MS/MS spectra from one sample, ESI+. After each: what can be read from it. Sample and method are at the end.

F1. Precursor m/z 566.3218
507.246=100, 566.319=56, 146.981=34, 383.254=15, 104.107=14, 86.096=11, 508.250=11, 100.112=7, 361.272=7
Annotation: Neutral losses: C3H9N to 507.246. Likely the lipid LPC 20:4 (C28H50NO7P, [M+Na]+). Estimated probability 0.85.

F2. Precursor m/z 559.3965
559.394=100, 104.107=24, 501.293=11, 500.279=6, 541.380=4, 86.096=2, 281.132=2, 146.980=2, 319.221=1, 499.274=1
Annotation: Fragments with one fitting formula: 104.107 C5H14NO+, 86.096 C5H12N+.

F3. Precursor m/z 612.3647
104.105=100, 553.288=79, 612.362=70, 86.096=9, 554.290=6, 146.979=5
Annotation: Assigned ions: 553.288 C27H47NaO8P+, 86.096 C5H12N+. Ion formula probably C30H56NNaO8P+.

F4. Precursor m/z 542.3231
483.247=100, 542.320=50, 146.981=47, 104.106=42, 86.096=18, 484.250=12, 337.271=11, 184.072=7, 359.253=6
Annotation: Neutral losses: C3H9N to 483.247. Fragments: 483.247 C23H41NaO7P+, 146.981 C2H5NaO4P+. C26H50NNaO7P+; most likely C26H50NO7P as [M+Na]+. No structure assigned. Likely class: Glycerophospholipids. Estimated probability 0.97.

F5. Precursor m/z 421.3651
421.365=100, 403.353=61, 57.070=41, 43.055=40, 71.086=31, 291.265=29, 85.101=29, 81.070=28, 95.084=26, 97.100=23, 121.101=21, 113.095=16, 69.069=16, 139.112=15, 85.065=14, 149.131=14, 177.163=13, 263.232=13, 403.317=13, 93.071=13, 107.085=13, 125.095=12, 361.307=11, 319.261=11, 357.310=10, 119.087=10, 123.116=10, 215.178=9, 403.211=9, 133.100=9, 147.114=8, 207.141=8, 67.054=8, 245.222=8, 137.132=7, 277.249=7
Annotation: Neutral losses: H2O to 403.353. Ion formula probably C27H49O3+. Estimated probability 0.85.
Ranked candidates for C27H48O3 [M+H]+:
- Cholestane-3,5,6-triol, CC(C)CCCC(C)C1CCC2C3CC(O)C4(O)CC(O)CCC4(C)C3CCC12C 0.31
- CC(CCCC(C)(C)O)C1CCC2C3CCC4(O)CC(O)CCC4(C)C3CCC12C 0.11
- CC(C)CCCC(C)C1CCC2C3CCC4(O)C(O)C(O)CCC4(C)C3CCC12C 0.05
- something else 0.53

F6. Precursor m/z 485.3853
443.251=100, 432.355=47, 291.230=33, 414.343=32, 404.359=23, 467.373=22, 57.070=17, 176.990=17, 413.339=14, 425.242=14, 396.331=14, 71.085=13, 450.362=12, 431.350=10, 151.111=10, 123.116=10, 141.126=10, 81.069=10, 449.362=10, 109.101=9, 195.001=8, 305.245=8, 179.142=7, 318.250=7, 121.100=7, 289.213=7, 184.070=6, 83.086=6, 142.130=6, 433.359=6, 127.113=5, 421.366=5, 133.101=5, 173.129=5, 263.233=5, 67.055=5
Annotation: Neutral losses: H2O to 467.373. Fragments with one fitting formula: 127.113 C8H15O+, 109.101 C8H13+, 83.086 C6H11+, 71.085 C5H11+, 57.070 C4H9+.

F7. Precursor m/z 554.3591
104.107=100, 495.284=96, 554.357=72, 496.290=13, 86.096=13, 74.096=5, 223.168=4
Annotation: Neutral losses: C3H9N to 495.284. Assigned ions: 495.284 C25H45NaO6P+, 104.107 C5H14NO+, 86.096 C5H12N+, 74.096 C4H12N+. C28H54NNaO6P+; most likely C28H54NO6P as [M+Na]+. No structure assigned. Likely class: Glycerophospholipids. Estimated probability 0.92.

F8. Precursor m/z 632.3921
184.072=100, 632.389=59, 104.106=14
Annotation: Likely the lipid PS 26:1 (C32H60NO10P, [M+H-H2O]+). Estimated probability 0.71.

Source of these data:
Source: Homo sapiens
Instrument: 6545 Q-TOF LC/MS
Dataset: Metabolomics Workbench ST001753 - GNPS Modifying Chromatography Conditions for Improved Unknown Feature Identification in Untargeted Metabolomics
